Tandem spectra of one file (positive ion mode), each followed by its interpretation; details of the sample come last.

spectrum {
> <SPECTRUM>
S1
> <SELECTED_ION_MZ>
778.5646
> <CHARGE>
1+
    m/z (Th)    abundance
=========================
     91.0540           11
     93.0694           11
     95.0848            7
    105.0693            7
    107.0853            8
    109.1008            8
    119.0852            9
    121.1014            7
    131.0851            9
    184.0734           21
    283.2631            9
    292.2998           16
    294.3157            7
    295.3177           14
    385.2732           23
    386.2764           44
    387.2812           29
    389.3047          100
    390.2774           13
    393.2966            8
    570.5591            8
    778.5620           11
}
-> Ion formula probably C45H79NO7P+. The selected precursor is its M+2 isotope peak. Elutes at 1297 s.

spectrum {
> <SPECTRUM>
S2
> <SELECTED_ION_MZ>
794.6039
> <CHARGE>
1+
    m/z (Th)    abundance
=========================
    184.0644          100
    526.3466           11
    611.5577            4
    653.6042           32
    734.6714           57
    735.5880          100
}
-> Tentatively the lipid PC 38:3 (C46H86NO8P, [M+H-H2O]+). This scan alone may not settle the call. Elutes at 1300 s.
Assigned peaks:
735.5880 = C44H82NO5P+•

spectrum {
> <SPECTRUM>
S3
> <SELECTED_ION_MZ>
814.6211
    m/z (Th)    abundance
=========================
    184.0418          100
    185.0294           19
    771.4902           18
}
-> Ion formula probably C46H87NO8P+. The selected precursor is its M+2 isotope peak. Elutes at 1300 s.

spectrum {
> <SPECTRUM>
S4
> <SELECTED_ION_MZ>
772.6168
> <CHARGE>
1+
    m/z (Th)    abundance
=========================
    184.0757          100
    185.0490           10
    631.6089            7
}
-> C44H87NO7P+; most likely C44H86NO7P as [M+H]+. No structure assigned. This scan alone may not settle the call. Elutes at 1307 s.
Assigned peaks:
184.0757 = C12H10NO+

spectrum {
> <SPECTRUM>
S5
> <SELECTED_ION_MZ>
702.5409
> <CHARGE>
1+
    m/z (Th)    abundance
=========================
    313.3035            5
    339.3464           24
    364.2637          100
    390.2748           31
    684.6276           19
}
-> C39H77NO7P+; most likely C39H76NO7P as [M+H]+. No structure assigned. Class: Glycerophospholipids. Elutes at 1308 s.
Assigned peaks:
390.2748 = C20H41NO4P+
364.2637 = C25H34NO+

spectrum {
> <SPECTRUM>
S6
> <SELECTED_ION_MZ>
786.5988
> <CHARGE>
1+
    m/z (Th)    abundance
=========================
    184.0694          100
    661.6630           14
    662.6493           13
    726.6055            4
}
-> The ion is C44H85NO8P+. Elutes at 1311 s.

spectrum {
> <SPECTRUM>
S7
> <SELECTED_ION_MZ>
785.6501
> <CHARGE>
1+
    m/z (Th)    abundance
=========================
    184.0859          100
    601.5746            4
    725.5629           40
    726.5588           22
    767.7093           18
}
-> Probably SM 40:2;O2, C45H89N2O6P, as [M+H]+. Elutes at 1319 s.

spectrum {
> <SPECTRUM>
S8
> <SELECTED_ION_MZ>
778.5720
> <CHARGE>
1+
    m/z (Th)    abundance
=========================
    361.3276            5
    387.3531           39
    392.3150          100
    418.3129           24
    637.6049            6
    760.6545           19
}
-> Ion formula probably C45H81NO7P+. This scan alone may not settle the call. Elutes at 1319 s.
Assigned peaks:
392.3150 = C24H42NO3+

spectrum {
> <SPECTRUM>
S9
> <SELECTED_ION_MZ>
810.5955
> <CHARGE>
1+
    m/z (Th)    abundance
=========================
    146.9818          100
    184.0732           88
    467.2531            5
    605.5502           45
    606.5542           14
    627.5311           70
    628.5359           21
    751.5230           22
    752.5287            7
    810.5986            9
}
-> The ion is C44H86NNaO8P+. This scan alone may not settle the call. Elutes at 1322 s.
Assigned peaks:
810.5986 = C44H86NNaO8P+ (precursor)
751.5230 = C41H77NaO8P+ loss of C3H9N
605.5502 = C39H73O4+
467.2531 = C23H41NaO6P+
146.9818 = C2H5NaO4P+

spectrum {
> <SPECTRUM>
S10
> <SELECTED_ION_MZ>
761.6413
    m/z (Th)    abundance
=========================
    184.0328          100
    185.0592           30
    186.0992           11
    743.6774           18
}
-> Ion formula probably C43H88N2O6P+. The selected precursor is its M+2 isotope peak. Elutes at 1324 s.

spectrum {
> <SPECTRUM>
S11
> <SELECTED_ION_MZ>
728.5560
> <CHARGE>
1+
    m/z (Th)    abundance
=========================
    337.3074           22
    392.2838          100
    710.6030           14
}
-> The ion is C41H79NO7P+. Class: Glycerophospholipids. This scan alone may not settle the call. Elutes at 1327 s.

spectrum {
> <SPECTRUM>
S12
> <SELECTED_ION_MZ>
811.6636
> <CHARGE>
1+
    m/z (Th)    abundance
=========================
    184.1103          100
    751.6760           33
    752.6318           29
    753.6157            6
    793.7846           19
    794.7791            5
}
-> Ion formula probably C47H92N2O6P+. This scan alone may not settle the call. Elutes at 1330 s.

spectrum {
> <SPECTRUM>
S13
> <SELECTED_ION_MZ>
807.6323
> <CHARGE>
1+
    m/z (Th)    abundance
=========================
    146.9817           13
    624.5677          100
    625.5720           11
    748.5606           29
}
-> Tentatively the lipid SM 40:2;O2 (C45H89N2O6P, [M+Na]+). Elutes at 1338 s.
Assigned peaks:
748.5606 = C42H80NNaO6P+ loss of C3H9N
146.9817 = C2H5NaO4P+

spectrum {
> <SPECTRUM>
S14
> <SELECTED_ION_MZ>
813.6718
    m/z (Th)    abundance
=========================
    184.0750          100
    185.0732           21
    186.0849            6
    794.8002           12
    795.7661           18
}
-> Tentatively the lipid SM 42:3;O2 (C47H91N2O6P, [M+H]+). The selected precursor is its M+2 isotope peak. Elutes at 1340 s.

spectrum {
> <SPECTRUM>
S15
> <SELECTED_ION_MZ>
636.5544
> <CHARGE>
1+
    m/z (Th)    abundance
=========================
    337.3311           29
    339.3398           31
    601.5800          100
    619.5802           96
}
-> Reads as inorganic or metal-containing ion. Elutes at 1350 s.

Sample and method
Mass spectrometer: LTQ Velos ETD
Study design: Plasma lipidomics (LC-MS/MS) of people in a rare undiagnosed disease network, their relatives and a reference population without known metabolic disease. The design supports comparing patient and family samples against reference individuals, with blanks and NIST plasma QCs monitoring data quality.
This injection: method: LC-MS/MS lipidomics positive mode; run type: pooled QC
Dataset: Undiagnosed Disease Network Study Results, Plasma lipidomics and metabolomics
